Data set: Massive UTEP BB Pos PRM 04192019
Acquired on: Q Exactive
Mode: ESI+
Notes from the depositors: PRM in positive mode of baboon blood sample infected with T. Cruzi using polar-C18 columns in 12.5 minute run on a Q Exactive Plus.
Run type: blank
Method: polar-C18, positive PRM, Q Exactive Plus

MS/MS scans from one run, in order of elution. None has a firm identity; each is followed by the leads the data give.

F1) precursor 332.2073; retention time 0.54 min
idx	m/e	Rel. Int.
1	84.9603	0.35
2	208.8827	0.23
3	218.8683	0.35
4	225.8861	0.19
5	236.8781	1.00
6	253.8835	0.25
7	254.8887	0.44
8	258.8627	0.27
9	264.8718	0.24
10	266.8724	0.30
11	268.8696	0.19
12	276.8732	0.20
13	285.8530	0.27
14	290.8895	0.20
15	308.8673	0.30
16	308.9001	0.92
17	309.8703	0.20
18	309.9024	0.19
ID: Unassigned.

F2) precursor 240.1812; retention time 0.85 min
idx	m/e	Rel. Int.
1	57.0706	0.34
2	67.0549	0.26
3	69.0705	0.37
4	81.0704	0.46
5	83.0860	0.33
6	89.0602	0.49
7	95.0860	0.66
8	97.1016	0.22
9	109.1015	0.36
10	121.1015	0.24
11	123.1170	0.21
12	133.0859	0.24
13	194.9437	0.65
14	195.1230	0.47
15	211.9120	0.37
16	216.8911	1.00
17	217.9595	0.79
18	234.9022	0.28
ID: Mass differences fit C2H7N to 195.1230.

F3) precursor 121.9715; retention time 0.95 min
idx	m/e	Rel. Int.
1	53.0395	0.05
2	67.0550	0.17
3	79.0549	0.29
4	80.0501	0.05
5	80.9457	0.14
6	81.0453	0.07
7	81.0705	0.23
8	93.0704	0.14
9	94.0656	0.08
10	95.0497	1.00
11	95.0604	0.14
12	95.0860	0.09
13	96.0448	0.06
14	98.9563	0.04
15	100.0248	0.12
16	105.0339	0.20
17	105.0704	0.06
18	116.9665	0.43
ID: No confident match or formula.

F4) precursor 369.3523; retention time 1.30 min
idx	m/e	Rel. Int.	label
1	69.0705	0.17	C5H9+
2	73.0474	0.15
3	81.0704	0.27	C6H9+
4	83.0861	0.22	C6H11+
5	84.9601	0.16
6	91.0578	0.21
7	95.0863	0.31	C7H11+
8	97.1017	0.14	C7H13+
9	109.1013	0.38	C8H13+
10	123.1169	0.20	C9H15+
11	135.1170	0.27	C10H15+
12	147.1169	0.45	C11H15+
13	161.1321	0.35	C12H17+
14	175.1487	0.15	C13H19+
15	232.9292	0.09
16	285.0099	0.24
17	355.0704	0.10
18	369.3523	1.00	precursor
ID: Tentatively 5-beta-cholestan-3-beta,6-beta-diol, CC(C)CCCC(C)C1CCC2C3CC(O)C4CC(O)CCC4(C)C3CCC12C or a related isomer (C27H48O2, [M+H-2H2O]+). Likely class: Steroids and steroid derivatives.

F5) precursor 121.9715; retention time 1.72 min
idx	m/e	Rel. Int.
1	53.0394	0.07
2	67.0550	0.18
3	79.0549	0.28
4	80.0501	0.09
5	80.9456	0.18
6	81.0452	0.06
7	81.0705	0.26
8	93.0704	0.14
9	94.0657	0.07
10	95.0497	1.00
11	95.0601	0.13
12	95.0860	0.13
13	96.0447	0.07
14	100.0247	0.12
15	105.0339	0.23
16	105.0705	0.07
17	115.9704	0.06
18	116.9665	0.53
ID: No confident match or formula.

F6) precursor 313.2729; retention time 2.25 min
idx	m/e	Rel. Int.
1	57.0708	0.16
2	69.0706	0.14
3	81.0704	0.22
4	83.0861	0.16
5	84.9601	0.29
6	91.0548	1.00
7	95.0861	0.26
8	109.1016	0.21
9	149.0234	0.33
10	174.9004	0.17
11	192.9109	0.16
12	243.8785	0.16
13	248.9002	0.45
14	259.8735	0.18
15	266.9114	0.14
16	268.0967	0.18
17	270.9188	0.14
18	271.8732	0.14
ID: Likely formula C19H36O3 ([M+H]+, ion C19H37O3+).

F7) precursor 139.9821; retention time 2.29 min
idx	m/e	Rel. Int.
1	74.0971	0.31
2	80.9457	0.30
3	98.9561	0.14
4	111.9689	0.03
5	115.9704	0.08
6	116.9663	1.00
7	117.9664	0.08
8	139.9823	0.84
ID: Likely inorganic or metal-containing ion. This scan alone may not settle the call.

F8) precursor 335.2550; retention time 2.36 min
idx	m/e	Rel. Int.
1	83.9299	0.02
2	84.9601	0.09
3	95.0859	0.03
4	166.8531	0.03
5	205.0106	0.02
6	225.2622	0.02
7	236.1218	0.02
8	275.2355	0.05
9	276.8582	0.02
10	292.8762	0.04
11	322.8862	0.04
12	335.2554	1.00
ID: Mass differences fit C2H4O2 to 275.2355. By mass alone: 95.0859 C7H11+.

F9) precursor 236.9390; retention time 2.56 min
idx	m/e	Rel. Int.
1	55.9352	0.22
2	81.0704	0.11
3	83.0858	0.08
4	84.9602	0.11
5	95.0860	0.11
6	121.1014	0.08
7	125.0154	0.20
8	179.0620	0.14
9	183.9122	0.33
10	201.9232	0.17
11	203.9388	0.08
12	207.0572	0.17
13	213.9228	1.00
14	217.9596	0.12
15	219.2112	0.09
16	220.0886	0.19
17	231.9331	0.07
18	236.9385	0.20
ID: No confident match or formula.

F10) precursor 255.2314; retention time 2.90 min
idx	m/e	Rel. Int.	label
1	55.0551	0.38	C4H7+
2	57.0707	0.99	C4H9+
3	69.0706	0.70	C5H9+
4	71.0862	0.46	C5H11+
5	81.0705	0.78	C6H9+
6	83.0861	0.95	C6H11+
7	84.9602	0.70
8	95.0860	0.78	C7H11+
9	97.1018	0.69	C7H13+
10	109.1016	0.61	C8H13+
11	135.1168	0.39	C10H15+
12	149.1326	0.46
13	195.1378	0.63
14	213.9232	0.61
15	214.9189	0.38
16	219.2112	0.38	C16H27+ (2 H2O lost)
17	230.9098	0.43
18	232.9285	1.00
ID: The ion is C16H31O2+. Likely class: Fatty Acyls.

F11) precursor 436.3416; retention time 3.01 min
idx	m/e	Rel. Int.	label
1	57.0708	0.06	C4H9+
2	69.0704	0.08	C5H9+
3	71.0861	0.13	C5H11+
4	71.1026	0.08
5	89.0602	0.26
6	149.0233	1.00	C8H5O3+
7	155.0702	0.26	C8H11O3+
8	159.0802	0.06	C11H11O+
9	163.1332	0.09	C8H19O3+
10	167.0340	0.14	C8H7O4+
11	167.2027	0.07
12	289.2076	0.06
13	394.8177	0.07
ID: Tentatively Diisononyl phthalate, CC(C)CCCCCCOC(=O)c1ccccc1C(=O)OCCCCCCC(C)C or a related isomer (C26H42O4, [M+NH4]+). Likely class: Benzene and substituted derivatives.
Chance of each structure for C26H42O4 [M+NH4]+: Diisononyl phthalate, CC(C)CCCCCCOC(=O)c1ccccc1C(=O)OCCCCCCC(C)C, p=0.19; Dinonyl phthalate, CCCCCCCCCOC(=O)c1ccccc1C(=O)OCCCCCCCCC, p=0.05; Octyl decyl phthalate, CCCCCCCCCCOC(=O)c1ccccc1C(=O)OCCCCCCCC, p=0.03; other, p=0.73

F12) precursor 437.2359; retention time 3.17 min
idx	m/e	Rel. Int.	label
1	57.0708	0.03	C4H9+
2	71.0863	0.08	C5H11+
3	98.9014	0.02
4	149.0236	0.25	C8H5O3+
5	167.0349	0.03	C8H7O4+
6	218.2019	0.02
7	392.9447	0.02
8	433.3378	0.02
9	437.2362	1.00	precursor
ID: Likely Nonaethylene glycol, OCCOCCOCCOCCOCCOCCOCCOCCOCCO (C18H38O10, [M+Na]+). Likely class: Organooxygen compounds. Another ion of the same compound would help confirm this.

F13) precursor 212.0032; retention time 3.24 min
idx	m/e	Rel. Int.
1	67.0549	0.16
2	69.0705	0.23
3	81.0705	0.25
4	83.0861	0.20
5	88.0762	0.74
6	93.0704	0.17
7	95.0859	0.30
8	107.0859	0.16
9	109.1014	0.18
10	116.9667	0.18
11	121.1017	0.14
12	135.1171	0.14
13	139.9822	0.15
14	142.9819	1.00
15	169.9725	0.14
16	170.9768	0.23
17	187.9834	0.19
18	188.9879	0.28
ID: Unknown.

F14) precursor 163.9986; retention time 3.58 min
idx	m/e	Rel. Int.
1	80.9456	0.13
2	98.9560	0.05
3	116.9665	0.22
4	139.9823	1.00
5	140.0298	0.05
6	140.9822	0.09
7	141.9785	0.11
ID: Likely inorganic or metal-containing ion.

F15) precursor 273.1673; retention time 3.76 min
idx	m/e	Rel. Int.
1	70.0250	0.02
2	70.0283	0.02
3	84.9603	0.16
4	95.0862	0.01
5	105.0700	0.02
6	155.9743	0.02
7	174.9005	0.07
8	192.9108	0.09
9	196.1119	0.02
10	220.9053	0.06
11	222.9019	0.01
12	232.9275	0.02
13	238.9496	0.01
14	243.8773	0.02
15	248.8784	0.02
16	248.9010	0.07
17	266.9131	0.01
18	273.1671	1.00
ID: By mass alone: 105.0700 C8H9+, 95.0862 C7H11+, 70.0283 C3H4NO+.

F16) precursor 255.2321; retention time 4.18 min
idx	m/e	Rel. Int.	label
1	55.0551	0.32	C4H7+
2	57.0707	0.62	C4H9+
3	69.0705	0.61	C5H9+
4	71.0862	0.41	C5H11+
5	81.0705	0.59	C6H9+
6	83.0861	0.75	C6H11+
7	84.9603	0.49
8	95.0860	0.67	C7H11+
9	97.1017	0.41	C7H13+
10	109.1016	0.41	C8H13+
11	121.1016	0.38	C9H13+
12	149.1324	0.34
13	186.9228	0.32
14	195.1381	0.58
15	204.9328	0.40
16	214.9171	0.36
17	219.2106	0.42	C16H27+ (2 H2O lost)
18	232.9283	1.00
ID: The ion is C16H31O2+.

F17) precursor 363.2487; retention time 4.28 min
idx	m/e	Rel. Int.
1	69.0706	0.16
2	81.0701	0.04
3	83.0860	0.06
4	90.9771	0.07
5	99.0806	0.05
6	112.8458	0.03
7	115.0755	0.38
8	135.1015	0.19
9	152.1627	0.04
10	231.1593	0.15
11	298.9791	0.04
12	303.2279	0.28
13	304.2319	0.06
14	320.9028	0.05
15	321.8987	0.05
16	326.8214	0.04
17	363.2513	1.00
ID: Ranked ion formulas (unconfirmed): C17H35N2O6+ 0.64. Assuming C17H35N2O6+: fragments: 303.2279 C15H31N2O4+, 231.1593 C12H23O4+, 135.1015 C6H15O3+, 115.0755 C6H11O2+, 99.0806 C6H11O+, 83.0860 C6H11+, 81.0701 C6H9+, 69.0706 C5H9+. Mass differences fit C2H4O2 to 303.2279.

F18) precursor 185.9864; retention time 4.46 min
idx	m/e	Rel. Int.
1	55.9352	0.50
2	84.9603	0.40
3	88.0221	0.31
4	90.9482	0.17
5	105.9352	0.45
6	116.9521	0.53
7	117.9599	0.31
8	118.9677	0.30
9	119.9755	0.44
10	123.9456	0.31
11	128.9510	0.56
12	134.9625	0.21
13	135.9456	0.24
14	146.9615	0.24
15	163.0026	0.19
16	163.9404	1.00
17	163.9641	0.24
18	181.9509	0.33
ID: Likely inorganic or metal-containing ion.

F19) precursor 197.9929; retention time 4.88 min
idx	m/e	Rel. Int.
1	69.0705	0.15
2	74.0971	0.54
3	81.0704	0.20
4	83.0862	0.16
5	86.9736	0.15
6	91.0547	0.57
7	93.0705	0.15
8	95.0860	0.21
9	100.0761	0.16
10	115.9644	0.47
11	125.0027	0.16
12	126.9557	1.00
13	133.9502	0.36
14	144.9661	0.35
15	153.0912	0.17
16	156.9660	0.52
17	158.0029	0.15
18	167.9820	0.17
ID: Mass differences fit CH2O to 167.9820.

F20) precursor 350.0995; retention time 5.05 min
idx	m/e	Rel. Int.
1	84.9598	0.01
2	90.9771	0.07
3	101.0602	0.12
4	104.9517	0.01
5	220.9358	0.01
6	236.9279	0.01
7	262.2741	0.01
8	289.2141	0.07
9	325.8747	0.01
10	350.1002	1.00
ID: The ion is C18H17NNaO5+. Another ion of the same compound would help confirm this.

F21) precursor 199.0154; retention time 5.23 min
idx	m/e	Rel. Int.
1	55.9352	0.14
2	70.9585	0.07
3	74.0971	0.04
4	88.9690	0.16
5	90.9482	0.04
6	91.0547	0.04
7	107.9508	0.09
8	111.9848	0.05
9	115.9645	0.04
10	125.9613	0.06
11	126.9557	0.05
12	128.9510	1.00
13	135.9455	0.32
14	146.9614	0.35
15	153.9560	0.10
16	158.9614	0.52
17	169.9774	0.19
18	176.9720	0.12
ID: Likely inorganic or metal-containing ion.

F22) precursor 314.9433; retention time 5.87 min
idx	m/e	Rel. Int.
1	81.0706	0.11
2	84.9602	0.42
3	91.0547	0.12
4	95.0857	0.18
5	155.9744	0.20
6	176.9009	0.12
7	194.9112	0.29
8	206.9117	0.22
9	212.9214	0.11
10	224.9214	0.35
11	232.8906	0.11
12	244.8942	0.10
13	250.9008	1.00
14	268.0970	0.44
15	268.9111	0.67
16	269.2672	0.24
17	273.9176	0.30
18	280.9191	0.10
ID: Likely inorganic or metal-containing ion.

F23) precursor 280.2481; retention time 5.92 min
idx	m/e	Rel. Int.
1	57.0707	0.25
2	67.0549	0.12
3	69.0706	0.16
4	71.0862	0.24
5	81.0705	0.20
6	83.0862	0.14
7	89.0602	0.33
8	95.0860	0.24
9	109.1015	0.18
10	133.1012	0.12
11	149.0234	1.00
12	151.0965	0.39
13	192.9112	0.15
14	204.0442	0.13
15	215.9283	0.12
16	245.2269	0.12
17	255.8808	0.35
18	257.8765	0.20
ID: By mass alone: 71.0862 C5H11+, 69.0706 C5H9+, 67.0549 C5H7+, 57.0707 C4H9+.

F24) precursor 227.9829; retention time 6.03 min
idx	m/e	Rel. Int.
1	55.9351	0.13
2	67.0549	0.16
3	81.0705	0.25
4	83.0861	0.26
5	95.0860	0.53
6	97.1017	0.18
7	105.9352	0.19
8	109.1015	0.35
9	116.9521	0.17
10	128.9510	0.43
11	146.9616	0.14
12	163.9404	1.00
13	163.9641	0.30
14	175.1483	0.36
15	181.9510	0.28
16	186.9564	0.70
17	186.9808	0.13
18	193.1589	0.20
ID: Probably not a sample metabolite as such: iron adduct ion, FeC6H8N2O4+.

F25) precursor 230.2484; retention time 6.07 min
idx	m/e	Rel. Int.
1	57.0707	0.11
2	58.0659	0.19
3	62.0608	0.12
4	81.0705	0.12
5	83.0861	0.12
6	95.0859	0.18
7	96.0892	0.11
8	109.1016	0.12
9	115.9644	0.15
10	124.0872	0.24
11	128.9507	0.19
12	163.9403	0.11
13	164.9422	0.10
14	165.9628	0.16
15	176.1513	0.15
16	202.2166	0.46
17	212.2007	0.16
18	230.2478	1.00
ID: Best ion formula, uncertain: C14H32NO+.
